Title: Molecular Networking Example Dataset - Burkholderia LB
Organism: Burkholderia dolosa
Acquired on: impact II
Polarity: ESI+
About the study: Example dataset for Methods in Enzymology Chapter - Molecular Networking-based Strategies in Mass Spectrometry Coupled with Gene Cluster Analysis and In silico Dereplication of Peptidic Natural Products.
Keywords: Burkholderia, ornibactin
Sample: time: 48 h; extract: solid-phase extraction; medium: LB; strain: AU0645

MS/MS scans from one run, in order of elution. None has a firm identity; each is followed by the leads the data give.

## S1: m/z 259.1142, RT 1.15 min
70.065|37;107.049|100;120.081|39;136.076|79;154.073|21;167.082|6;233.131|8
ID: Fragments with one fitting formula: 120.081 C8H10N+, 70.065 C4H8N+.

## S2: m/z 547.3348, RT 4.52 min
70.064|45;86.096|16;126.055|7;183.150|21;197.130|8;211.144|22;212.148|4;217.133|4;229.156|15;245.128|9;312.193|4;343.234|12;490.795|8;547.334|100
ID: Fragments with one fitting formula: 86.096 C5H12N+, 70.064 C4H8N+.

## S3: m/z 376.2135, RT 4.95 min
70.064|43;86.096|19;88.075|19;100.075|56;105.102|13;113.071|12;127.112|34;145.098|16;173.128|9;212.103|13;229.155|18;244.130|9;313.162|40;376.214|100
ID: Fragments with one fitting formula: 113.071 C5H9N2O+, 105.102 C4H13N2O+, 88.075 C4H10NO+, 86.096 C5H12N+, 70.064 C4H8N+.

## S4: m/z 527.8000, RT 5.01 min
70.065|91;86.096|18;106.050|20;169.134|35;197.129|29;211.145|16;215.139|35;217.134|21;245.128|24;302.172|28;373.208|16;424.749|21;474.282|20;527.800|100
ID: Fragments with one fitting formula: 106.050 C3H8NO3+, 86.096 C5H12N+, 70.065 C4H8N+.

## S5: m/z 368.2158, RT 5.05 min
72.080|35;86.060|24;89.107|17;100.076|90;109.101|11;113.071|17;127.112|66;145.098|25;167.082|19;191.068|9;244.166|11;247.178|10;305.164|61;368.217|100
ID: Fragments with one fitting formula: 109.101 C8H13+, 89.107 C4H13N2+, 86.060 C4H8NO+, 72.080 C4H10N+. Formula candidates: C18H30N3O5+, score 0.18.

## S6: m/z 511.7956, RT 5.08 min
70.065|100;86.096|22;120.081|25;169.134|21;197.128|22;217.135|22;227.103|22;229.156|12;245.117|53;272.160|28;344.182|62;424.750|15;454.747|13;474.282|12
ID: Fragments with one fitting formula: 120.081 C8H10N+, 86.096 C5H12N+, 70.065 C4H8N+.

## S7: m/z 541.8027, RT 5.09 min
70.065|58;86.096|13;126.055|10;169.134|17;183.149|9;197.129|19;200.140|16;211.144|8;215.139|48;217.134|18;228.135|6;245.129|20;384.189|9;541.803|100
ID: Fragments with one fitting formula: 86.096 C5H12N+, 70.065 C4H8N+.

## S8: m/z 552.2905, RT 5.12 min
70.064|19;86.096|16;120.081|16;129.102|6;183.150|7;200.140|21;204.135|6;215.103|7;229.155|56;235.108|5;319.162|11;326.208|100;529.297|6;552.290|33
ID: Fragments with one fitting formula: 86.096 C5H12N+, 70.064 C4H8N+.
